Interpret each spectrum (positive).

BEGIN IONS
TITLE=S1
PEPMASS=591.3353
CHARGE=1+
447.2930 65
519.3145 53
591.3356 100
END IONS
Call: Tentative composition C27H52NaO12+. Confidence 0.68. Eluted at 506 s.
Peak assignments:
  m/z 591.3356 C27H52NaO12+ precursor
  m/z 519.3145 C24H48NaO10+ loss of C3H4O2
  m/z 447.2930 C21H44NaO8+

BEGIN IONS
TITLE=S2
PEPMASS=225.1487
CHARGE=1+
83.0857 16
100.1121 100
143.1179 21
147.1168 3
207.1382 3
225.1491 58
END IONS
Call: Ion formula C13H21O3+; adduct and structure open. This scan alone may not settle the call. Eluted at 508 s.

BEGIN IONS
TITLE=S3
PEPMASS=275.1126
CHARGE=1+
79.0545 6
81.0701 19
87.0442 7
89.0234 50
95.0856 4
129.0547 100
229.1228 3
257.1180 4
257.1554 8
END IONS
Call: Tentative composition C12H19O7+. Confidence 0.54. Eluted at 509 s.
Peak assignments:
  m/z 129.0547 C6H9O3+
  m/z 89.0234 C3H5O3+
  m/z 87.0442 C4H7O2+
  m/z 81.0701 C6H9+
  m/z 79.0545 C6H7+
Ranked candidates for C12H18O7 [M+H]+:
  C=CCOC(=O)OCCOCCOC(=O)OCC=C 0.37
  not listed 0.63

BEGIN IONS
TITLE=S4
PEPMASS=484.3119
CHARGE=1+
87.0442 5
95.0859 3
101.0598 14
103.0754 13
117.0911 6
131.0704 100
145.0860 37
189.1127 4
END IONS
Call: Likely formula C22H42O10 ([M+NH4]+, ion C22H46NO10+). Confidence 0.87. Eluted at 511 s.
Peak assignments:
  m/z 189.1127 C9H17O4+
  m/z 145.0860 C7H13O3+
  m/z 131.0704 C6H11O3+
  m/z 117.0911 C6H13O2+
  m/z 103.0754 C5H11O2+
  m/z 101.0598 C5H9O2+
  m/z 87.0442 C4H7O2+

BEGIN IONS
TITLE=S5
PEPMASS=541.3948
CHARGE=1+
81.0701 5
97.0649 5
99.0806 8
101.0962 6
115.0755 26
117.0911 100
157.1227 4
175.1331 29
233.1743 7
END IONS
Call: [M+H]+ of C27H56O10; best candidate, uncertain: PPG (9), CC(O)COC(C)COC(C)COC(C)COC(C)COC(C)COC(C)COC(C)COC(C)CO. Likely class: Organooxygen compounds. Confidence 0.66. Eluted at 512 s.
Peak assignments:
  m/z 233.1743 C12H25O4+
  m/z 175.1331 C9H19O3+
  m/z 117.0911 C6H13O2+
  m/z 115.0755 C6H11O2+
  m/z 101.0962 C6H13O+
  m/z 99.0806 C6H11O+
  m/z 97.0649 C6H9O+
  m/z 81.0701 C6H9+
Ranked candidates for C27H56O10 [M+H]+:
  PPG (9), CC(O)COC(C)COC(C)COC(C)COC(C)COC(C)COC(C)COC(C)COC(C)CO 0.66
  not listed 0.34

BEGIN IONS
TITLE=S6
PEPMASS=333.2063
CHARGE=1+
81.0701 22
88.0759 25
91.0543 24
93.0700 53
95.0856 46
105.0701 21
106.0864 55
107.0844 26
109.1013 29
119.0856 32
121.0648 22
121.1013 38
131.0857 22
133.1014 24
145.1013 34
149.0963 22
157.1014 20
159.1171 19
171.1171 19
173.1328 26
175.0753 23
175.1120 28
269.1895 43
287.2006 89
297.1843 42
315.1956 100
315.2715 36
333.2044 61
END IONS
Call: Likely formula C20H28O4 ([M+H]+, ion C20H29O4+). Confidence 0.84. Eluted at 514 s.
Peak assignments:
  m/z 333.2044 C20H29O4+ precursor
  m/z 315.1956 C20H27O3+ loss of H2O
  m/z 297.1843 C20H25O2+ loss of 2 H2O
  m/z 287.2006 C19H27O2+ loss of CH2O2
  m/z 269.1895 C19H25O+ loss of CH2O2 + H2O
  m/z 175.1120 C12H15O+
  m/z 175.0753 C11H11O2+
  m/z 173.1328 C13H17+
  m/z 171.1171 C13H15+
  m/z 159.1171 C12H15+
  m/z 157.1014 C12H13+
  m/z 149.0963 C10H13O+
  m/z 145.1013 C11H13+
  m/z 131.0857 C10H11+
  m/z 121.1013 C9H13+
  m/z 121.0648 C8H9O+
  m/z 119.0856 C9H11+
  m/z 109.1013 C8H13+
  m/z 105.0701 C8H9+
  m/z 95.0856 C7H11+
  m/z 93.0700 C7H9+
  m/z 91.0543 C7H7+
  m/z 81.0701 C6H9+

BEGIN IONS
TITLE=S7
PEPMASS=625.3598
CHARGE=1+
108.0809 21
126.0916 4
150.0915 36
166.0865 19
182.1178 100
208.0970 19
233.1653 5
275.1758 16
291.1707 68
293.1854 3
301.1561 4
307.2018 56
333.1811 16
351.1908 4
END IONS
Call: Tentative composition C34H49N4O7+. Confidence 0.69. Eluted at 514 s.
Peak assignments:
  m/z 333.1811 C18H25N2O4+
  m/z 307.2018 C17H27N2O3+
  m/z 291.1707 C16H23N2O3+
  m/z 275.1758 C16H23N2O2+
  m/z 233.1653 C14H21N2O+
  m/z 208.0970 C11H14NO3+
  m/z 182.1178 C10H16NO2+
  m/z 166.0865 C9H12NO2+
  m/z 150.0915 C9H12NO+
  m/z 126.0916 C7H12NO+
  m/z 108.0809 C7H10N+

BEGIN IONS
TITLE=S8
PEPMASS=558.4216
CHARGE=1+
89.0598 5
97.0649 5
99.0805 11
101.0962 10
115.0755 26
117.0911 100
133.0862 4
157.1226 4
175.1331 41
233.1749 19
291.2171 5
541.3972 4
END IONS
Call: [M+NH4]+ of C27H56O10; best candidate, uncertain: PPG (9), CC(O)COC(C)COC(C)COC(C)COC(C)COC(C)COC(C)COC(C)COC(C)CO. Likely class: Organooxygen compounds. Confidence 0.66. Eluted at 517 s.
Peak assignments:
  m/z 291.2171 C15H31O5+
  m/z 233.1749 C12H25O4+
  m/z 175.1331 C9H19O3+
  m/z 117.0911 C6H13O2+
  m/z 115.0755 C6H11O2+
  m/z 101.0962 C6H13O+
  m/z 99.0805 C6H11O+
  m/z 97.0649 C6H9O+
  m/z 89.0598 C4H9O2+
Ranked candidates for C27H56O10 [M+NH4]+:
  PPG (9), CC(O)COC(C)COC(C)COC(C)COC(C)COC(C)COC(C)COC(C)COC(C)CO 0.66
  not listed 0.34

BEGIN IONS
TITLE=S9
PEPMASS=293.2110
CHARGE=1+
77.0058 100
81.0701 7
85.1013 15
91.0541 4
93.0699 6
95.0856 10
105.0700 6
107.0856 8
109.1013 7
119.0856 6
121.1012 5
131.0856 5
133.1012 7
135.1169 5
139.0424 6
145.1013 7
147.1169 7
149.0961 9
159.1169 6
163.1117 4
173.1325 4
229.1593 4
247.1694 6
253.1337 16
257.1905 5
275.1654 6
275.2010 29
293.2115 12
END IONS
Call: Ion formula C18H29O3+; adduct and structure open. Much of the strong signal is not assigned to this ion. Eluted at 523 s.

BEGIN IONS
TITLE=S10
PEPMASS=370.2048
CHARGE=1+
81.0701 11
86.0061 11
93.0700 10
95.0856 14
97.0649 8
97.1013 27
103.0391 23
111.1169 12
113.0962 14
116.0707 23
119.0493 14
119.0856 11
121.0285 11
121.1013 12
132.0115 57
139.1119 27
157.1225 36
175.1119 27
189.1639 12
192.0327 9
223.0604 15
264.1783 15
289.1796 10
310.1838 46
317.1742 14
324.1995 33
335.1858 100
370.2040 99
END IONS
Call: Tentative composition C19H32NO4S+. This ion alone may not settle the call. Confidence 0.65. Eluted at 525 s.
Peak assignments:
  m/z 370.2040 C19H32NO4S+ precursor
  m/z 324.1995 C18H30NO2S+ loss of CH2O2
  m/z 310.1838 C17H28NO2S+ loss of C2H4O2
  m/z 289.1796 C18H25O3+ loss of CH7NOS
  m/z 264.1783 C16H26NS+
  m/z 192.0327 C6H10NO4S+
  m/z 189.1639 C14H21+
  m/z 175.1119 C12H15O+
  m/z 157.1225 C9H17O2+
  m/z 139.1119 C9H15O+
  m/z 132.0115 C4H6NO2S+
  m/z 121.1013 C9H13+
  m/z 121.0285 C7H5O2+
  m/z 119.0856 C9H11+
  m/z 119.0493 C8H7O+
  m/z 116.0707 C5H10NO2+
  m/z 113.0962 C7H13O+
  m/z 111.1169 C8H15+
  m/z 103.0391 C4H7O3+
  m/z 97.1013 C7H13+
  m/z 97.0649 C6H9O+
  m/z 95.0856 C7H11+
  m/z 93.0700 C7H9+
  m/z 86.0061 C3H4NS+
  m/z 81.0701 C6H9+

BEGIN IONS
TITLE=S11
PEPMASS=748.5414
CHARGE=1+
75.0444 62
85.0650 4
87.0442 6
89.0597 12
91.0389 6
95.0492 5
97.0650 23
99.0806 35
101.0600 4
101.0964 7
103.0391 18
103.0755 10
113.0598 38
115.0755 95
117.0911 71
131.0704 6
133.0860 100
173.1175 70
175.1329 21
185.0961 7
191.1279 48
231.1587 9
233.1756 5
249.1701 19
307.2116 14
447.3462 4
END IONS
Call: Likely formula C36H74O14 ([M+NH4]+, ion C36H78NO14+). Confidence 0.80. Eluted at 526 s.
Peak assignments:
  m/z 307.2116 C15H31O6+
  m/z 249.1701 C12H25O5+
  m/z 233.1756 C12H25O4+
  m/z 231.1587 C12H23O4+
  m/z 191.1279 C9H19O4+
  m/z 185.0961 C13H13O+
  m/z 175.1329 C9H19O3+
  m/z 173.1175 C9H17O3+
  m/z 131.0704 C6H11O3+
  m/z 117.0911 C6H13O2+
  m/z 115.0755 C6H11O2+
  m/z 113.0598 C6H9O2+
  m/z 103.0755 C5H11O2+
  m/z 103.0391 C4H7O3+
  m/z 101.0964 C6H13O+
  m/z 99.0806 C6H11O+
  m/z 97.0650 C6H9O+
  m/z 95.0492 C6H7O+
  m/z 91.0389 C3H7O3+
  m/z 89.0597 C4H9O2+
  m/z 87.0442 C4H7O2+
  m/z 75.0444 C3H7O2+

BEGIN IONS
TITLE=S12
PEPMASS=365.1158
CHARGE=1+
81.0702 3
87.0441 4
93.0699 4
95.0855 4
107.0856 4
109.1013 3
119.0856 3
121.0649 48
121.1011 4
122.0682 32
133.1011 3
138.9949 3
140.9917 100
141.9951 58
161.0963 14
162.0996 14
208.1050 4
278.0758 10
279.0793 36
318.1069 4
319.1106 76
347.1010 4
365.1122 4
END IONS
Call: Precursor loses CH2O2 to 319.1106. Small ions: 121.0649 C8H9O+. Eluted at 526 s.

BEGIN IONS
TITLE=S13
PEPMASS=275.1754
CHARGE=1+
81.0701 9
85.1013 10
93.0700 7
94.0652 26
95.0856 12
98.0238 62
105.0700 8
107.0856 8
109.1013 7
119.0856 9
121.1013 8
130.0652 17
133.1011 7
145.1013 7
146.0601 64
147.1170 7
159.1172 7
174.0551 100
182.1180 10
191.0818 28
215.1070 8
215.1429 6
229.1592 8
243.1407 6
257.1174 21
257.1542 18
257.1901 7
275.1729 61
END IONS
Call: Formula candidates: C16H23N2O2+ (score 0.59, explains 90%). The first would be C16H22N2O2 as [M+H]+. If C16H23N2O2+: main product ions: 215.1429 C15H19O+, 215.1070 C14H15O2+, 191.0818 C10H11N2O2+, 182.1180 C10H16NO2+, 174.0551 C10H8NO2+, 159.1172 C12H15+, 147.1170 C11H15+, 146.0601 C9H8NO+, 145.1013 C11H13+, 130.0652 C9H8N+, 121.1013 C9H13+, 119.0856 C9H11+, 109.1013 C8H13+, 107.0856 C8H11+, 105.0700 C8H9+, 98.0238 C4H4NO2+, 95.0856 C7H11+, 94.0652 C6H8N+, 93.0700 C7H9+, 85.1013 C6H13+, 81.0701 C6H9+. Eluted at 527 s.

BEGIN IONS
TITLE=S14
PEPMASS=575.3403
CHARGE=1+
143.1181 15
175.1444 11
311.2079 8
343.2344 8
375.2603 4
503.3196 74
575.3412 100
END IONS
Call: Formula candidates: C25H47N6O9+ (score 0.24, explains 72%). Small ions: 143.1181 C7H15N2O+. Eluted at 528 s.

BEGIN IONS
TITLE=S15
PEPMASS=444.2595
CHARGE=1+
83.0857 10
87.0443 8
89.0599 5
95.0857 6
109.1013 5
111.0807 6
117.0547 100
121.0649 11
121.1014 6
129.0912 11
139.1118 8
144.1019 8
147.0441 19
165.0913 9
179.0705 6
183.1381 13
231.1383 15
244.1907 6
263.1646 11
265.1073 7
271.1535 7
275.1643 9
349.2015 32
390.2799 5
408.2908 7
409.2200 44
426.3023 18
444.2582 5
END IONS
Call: Likely formula C22H34O8 ([M+NH4]+, ion C22H38NO8+). Confidence 0.85. Eluted at 529 s.
Peak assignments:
  m/z 444.2582 C22H38NO8+ precursor
  m/z 349.2015 C20H29O5+ loss of C2H9NO3
  m/z 271.1535 C14H23O5+
  m/z 263.1646 C16H23O3+
  m/z 244.1907 C13H26NO3+
  m/z 231.1383 C15H19O2+
  m/z 183.1381 C11H19O2+
  m/z 179.0705 C10H11O3+
  m/z 165.0913 C10H13O2+
  m/z 147.0441 C9H7O2+
  m/z 139.1118 C9H15O+
  m/z 129.0912 C7H13O2+
  m/z 121.1014 C9H13+
  m/z 121.0649 C8H9O+
  m/z 117.0547 C5H9O3+
  m/z 111.0807 C7H11O+
  m/z 109.1013 C8H13+
  m/z 95.0857 C7H11+
  m/z 89.0599 C4H9O2+
  m/z 87.0443 C4H7O2+
  m/z 83.0857 C6H11+

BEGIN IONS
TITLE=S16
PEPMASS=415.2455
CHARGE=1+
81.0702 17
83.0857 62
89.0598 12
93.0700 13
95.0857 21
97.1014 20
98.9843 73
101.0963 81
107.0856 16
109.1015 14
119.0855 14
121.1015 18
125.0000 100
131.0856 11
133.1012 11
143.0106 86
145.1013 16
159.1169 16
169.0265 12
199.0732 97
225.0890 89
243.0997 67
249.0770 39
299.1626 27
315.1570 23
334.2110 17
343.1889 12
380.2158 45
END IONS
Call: Likely bis(2-butoxyethyl) 2-(3-hydroxybutoxy)ethyl phosphate, CCCCOCCOP(=O)(OCCOCCCC)OCCOCCC(C)O or a close isomer (C18H39O8P, [M+H]+). Likely class: Organic phosphoric acids and derivatives. Confidence 0.78. Eluted at 530 s.
Peak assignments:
  m/z 343.1889 C14H32O7P+ loss of C4H8O
  m/z 315.1570 C12H28O7P+
  m/z 299.1626 C12H28O6P+
  m/z 243.0997 C8H20O6P+
  m/z 225.0890 C8H18O5P+
  m/z 199.0732 C6H16O5P+
  m/z 169.0265 C4H10O5P+
  m/z 159.1169 C12H15+
  m/z 145.1013 C11H13+
  m/z 143.0106 C2H8O5P+
  m/z 131.0856 C10H11+
  m/z 125.0000 C2H6O4P+
  m/z 121.1015 C9H13+
  m/z 119.0855 C9H11+
  m/z 109.1015 C8H13+
  m/z 107.0856 C8H11+
  m/z 101.0963 C6H13O+
  m/z 98.9843 H4O4P+
  m/z 97.1014 C7H13+
  m/z 95.0857 C7H11+
  m/z 93.0700 C7H9+
  m/z 89.0598 C4H9O2+
  m/z 83.0857 C6H11+
  m/z 81.0702 C6H9+

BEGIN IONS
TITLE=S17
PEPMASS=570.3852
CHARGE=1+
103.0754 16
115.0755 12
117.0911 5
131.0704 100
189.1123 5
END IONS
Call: Formula candidates: C27H56NO11+ (score 0.80, explains 100%). The first would be C27H52O11 as [M+NH4]+. If C27H56NO11+: peaks explained: 189.1123 C9H17O4+, 131.0704 C6H11O3+, 117.0911 C6H13O2+, 115.0755 C6H11O2+, 103.0754 C5H11O2+. Eluted at 531 s.

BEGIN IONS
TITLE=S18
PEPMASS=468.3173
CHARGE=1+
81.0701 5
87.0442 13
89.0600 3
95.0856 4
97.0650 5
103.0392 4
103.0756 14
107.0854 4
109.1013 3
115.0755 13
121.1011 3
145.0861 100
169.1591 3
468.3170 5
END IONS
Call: Formula candidates: C22H46NO9+ (score 0.77, explains 100%). The first would be C22H42O9 as [M+NH4]+. If C22H46NO9+: main product ions: 145.0861 C7H13O3+, 115.0755 C6H11O2+, 103.0756 C5H11O2+, 103.0392 C4H7O3+, 97.0650 C6H9O+, 95.0856 C7H11+, 87.0442 C4H7O2+, 81.0701 C6H9+. Eluted at 533 s.

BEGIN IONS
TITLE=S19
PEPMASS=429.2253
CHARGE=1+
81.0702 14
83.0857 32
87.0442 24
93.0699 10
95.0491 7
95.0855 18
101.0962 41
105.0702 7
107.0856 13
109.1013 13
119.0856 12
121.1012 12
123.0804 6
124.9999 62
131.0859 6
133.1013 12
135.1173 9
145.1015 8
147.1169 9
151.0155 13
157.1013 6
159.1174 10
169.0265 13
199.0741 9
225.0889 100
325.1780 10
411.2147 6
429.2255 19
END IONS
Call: [M+H]+ of C18H37O9P; a weak lead is 4-[2-[bis(2-butoxyethoxy)phosphoryloxy]ethoxy]butanoic acid, CCCCOCCOP(=O)(OCCOCCCC)OCCOCCCC(=O)O or something close to it. Confidence 0.51. Eluted at 534 s.
Peak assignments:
  m/z 429.2255 C18H38O9P+ precursor
  m/z 411.2147 C18H36O8P+ loss of H2O
  m/z 325.1780 C14H30O6P+
  m/z 225.0889 C8H18O5P+
  m/z 199.0741 C6H16O5P+
  m/z 169.0265 C4H10O5P+
  m/z 159.1174 C12H15+
  m/z 157.1013 C12H13+
  m/z 151.0155 C4H8O4P+
  m/z 147.1169 C11H15+
  m/z 145.1015 C11H13+
  m/z 135.1173 C10H15+
  m/z 131.0859 C10H11+
  m/z 124.9999 C2H6O4P+
  m/z 123.0804 C8H11O+
  m/z 121.1012 C9H13+
  m/z 119.0856 C9H11+
  m/z 109.1013 C8H13+
  m/z 107.0856 C8H11+
  m/z 105.0702 C8H9+
  m/z 101.0962 C6H13O+
  m/z 95.0855 C7H11+
  m/z 95.0491 C6H7O+
  m/z 93.0699 C7H9+
  m/z 87.0442 C4H7O2+
  m/z 83.0857 C6H11+
  m/z 81.0702 C6H9+
Ranked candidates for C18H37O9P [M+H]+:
  4-[2-[bis(2-butoxyethoxy)phosphoryloxy]ethoxy]butanoic acid, CCCCOCCOP(=O)(OCCOCCCC)OCCOCCCC(=O)O 0.32
  not listed 0.68

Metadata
Source given for the study: environmental samples
Mass spectrometer: Q Exactive
Preparation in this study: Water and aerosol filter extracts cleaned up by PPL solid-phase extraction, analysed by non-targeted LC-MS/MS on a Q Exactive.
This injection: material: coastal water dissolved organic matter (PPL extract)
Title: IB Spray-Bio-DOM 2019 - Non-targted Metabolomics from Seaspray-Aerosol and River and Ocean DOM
